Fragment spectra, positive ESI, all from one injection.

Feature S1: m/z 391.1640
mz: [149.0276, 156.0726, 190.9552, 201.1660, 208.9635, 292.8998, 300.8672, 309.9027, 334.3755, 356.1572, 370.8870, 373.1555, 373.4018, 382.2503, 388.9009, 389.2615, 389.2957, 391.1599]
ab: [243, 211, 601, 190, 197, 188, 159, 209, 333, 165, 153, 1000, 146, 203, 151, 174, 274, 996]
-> Precursor loses H2O to 373.1555. No confident formula. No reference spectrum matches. tR 5.5 min.

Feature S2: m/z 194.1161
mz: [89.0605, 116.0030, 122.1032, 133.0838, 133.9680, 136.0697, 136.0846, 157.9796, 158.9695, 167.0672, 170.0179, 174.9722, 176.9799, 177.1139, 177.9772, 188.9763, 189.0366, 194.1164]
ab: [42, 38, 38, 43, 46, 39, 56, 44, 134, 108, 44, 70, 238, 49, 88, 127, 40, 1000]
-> Tentative composition C11H16NO2+. This scan alone may not settle the call. tR 5.6 min.

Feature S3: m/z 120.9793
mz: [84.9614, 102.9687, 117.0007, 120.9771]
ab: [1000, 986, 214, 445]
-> Reads as inorganic or metal-containing ion. This scan alone may not settle the call. Confidence 0.70. tR 5.6 min.

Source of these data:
Organism or sample type: Homo sapiens
MS platform: maXis
Preparation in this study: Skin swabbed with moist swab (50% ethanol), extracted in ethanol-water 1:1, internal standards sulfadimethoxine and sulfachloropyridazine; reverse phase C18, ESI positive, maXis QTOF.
Clinical group: healthy
Method: C18 reverse phase, ESI positive, maXis
Material: facial skin swab
Extract: ethanol-water 1:1
Data set: Shiseido skin samples
Keywords: skin, beauty products
Accession: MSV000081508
